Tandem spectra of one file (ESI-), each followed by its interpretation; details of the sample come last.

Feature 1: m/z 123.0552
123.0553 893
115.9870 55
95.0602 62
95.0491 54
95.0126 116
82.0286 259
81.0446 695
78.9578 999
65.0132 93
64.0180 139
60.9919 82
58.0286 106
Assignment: Losses from the precursor: C2H2O to 81.0446. Fragments with one fitting formula: 95.0602 C5H7N2-, 82.0286 C4H4NO-, 81.0446 C4H5N2-. No confident formula. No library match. Retention time: 12.5 min. Energy setting: 35.

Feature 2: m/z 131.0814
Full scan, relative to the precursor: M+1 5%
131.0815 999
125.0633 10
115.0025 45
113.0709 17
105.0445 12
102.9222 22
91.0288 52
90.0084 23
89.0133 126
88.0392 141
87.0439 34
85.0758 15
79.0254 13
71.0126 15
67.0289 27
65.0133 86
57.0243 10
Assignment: Ion formula probably C5H11N2O2-. (p = 0.84). Retention time: 12.5 min. Energy setting: 35.
Assigned peaks: m/z 65.0133 C3HN2- (loss of C2H10O2); m/z 67.0289 C3H3N2- (loss of C2H8O2); m/z 71.0126 C3H3O2- (loss of C2H8N2); m/z 85.0758 C4H9N2- (loss of CH2O2); m/z 87.0439 C4H7O2- (loss of CH4N2); m/z 88.0392 C3H6NO2- (loss of C2H5N); m/z 113.0709 C5H9N2O- (loss of H2O); m/z 131.0815 precursor

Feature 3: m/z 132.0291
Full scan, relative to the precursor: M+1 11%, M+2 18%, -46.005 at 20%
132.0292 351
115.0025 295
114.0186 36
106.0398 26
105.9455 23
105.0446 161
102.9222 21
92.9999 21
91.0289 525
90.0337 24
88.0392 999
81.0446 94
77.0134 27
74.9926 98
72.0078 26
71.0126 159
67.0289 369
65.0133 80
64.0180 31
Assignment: Composition C4H6NO4-; not identified further. Likely class: Carboxylic acids and derivatives. This scan alone may not settle the call. (p = 0.95). Retention time: 12.5 min. Energy setting: 35.
Assigned peaks: m/z 71.0126 C3H3O2- (loss of CH3NO2); m/z 88.0392 C3H6NO2- (loss of CO2); m/z 115.0025 C4H3O4- (loss of NH3); m/z 132.0292 precursor

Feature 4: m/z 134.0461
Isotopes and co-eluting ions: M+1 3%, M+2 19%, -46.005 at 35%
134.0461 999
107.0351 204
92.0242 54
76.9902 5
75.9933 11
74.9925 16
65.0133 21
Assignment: Losses from the precursor: HCN to 107.0351. Tentative formulas, best first: C4H8NO4-, score 0.36. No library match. Retention time: 12.6 min. Energy setting: 35.

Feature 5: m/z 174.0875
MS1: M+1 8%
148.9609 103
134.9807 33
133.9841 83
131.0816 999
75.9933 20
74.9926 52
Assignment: Losses from the precursor: HNCO to 131.0816. Tentative formulas, best first: C6H12N3O3-, score 0.24. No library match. Retention time: 12.6 min. Energy setting: 35.

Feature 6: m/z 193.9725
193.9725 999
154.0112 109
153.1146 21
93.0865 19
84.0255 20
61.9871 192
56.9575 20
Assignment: Reads as inorganic or metal-containing ion. This scan alone may not settle the call. (p = 0.78). Retention time: 12.7 min. Energy setting: 35.

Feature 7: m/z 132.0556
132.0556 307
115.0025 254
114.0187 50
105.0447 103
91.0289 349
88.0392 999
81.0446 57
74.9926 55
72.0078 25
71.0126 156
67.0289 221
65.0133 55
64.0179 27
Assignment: Composition C7H6N3-; not identified further. This scan alone may not settle the call. Much of the strong signal is not assigned to this ion. The spectrum may be mixed. Retention time: 12.7 min. Energy setting: 35.

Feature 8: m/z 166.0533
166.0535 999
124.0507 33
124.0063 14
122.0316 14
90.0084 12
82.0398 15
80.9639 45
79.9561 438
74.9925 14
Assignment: Tentative formulas, best first: C5H12NO3S-, score 0.51. The first would be C5H13NO3S as [M-H]-. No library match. Retention time: 12.7 min. Energy setting: 35.

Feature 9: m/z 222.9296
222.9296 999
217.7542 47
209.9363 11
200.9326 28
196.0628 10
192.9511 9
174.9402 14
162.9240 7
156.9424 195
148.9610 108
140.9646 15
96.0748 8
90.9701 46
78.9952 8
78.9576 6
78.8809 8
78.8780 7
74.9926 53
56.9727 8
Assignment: Reads as inorganic or metal-containing ion. (p = 0.80). Retention time: 12.8 min. Energy setting: 35.

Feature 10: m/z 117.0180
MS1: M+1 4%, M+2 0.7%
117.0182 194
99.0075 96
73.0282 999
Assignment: [M-H]- of C4H6O4, probably Succinic acid, O=C(O)CCC(=O)O. (p = 0.72). Retention time: 12.8 min. Energy setting: 35.
Assigned peaks: m/z 73.0282 C3H5O2- (loss of CO2); m/z 99.0075 C4H3O3- (loss of H2O); m/z 117.0182 precursor
Candidates for C4H6O4 [M-H]-, with the chance of each: Succinic acid, O=C(O)CCC(=O)O, p=72%; something else, p=28%

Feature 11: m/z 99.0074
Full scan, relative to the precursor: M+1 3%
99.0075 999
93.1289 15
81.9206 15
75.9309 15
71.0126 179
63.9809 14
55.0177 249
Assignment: Losses from the precursor: CO to 71.0126, CO2 to 55.0177. Fragments with one fitting formula: 71.0126 C3H3O2-, 55.0177 C3H3O-. No confident formula. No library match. Retention time: 12.8 min. Energy setting: 35.

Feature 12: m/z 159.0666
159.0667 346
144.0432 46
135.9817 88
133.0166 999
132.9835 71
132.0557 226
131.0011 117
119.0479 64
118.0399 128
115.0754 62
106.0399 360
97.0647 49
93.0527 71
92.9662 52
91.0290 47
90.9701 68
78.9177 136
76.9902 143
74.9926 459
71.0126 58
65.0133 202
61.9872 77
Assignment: Ion formula probably C8H7N4-. The call may need more than this one scan. The spectrum may be mixed. Retention time: 12.9 min. Energy setting: 35.

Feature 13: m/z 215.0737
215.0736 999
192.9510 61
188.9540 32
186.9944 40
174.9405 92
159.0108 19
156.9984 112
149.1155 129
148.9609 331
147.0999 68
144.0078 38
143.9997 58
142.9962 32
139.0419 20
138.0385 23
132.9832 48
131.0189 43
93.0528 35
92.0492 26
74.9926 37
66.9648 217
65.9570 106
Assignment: No confident formula. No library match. The spectrum may be mixed. Retention time: 12.9 min. Energy setting: 35.

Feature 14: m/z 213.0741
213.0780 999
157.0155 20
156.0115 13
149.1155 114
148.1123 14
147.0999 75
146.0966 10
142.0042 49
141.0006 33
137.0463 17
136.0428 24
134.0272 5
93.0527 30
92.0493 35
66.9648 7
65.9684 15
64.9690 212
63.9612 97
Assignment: Fragments with one fitting formula: 92.0493 C6H6N-. No confident formula. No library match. The spectrum may be mixed. Retention time: 13.0 min. Energy setting: 35.

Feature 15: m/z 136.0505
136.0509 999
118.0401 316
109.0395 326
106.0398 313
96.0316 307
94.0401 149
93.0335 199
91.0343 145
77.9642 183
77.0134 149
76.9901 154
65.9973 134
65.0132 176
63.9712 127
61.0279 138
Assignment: Ion formula probably C6H6N3O-. This scan alone may not settle the call. (p = 0.70). Retention time: 13.0 min. Energy setting: 35.
Assigned peaks: m/z 65.0132 C3HN2- (loss of C3H5NO); m/z 65.9973 C3NO- (loss of C3H6N2); m/z 77.0134 C4HN2- (loss of C2H5NO); m/z 94.0401 C4H4N3- (loss of C2H2O); m/z 96.0316 C4H4N2O-•; m/z 106.0398 C5H4N3- (loss of CH2O); m/z 109.0395 C5H5N2O- (loss of HCN); m/z 118.0401 C6H4N3- (loss of H2O); m/z 136.0509 precursor

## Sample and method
MS platform: Q Exactive
Method: HILIC negative mode DDA
Material: standard mix of compounds in water
Run type: standard
Sample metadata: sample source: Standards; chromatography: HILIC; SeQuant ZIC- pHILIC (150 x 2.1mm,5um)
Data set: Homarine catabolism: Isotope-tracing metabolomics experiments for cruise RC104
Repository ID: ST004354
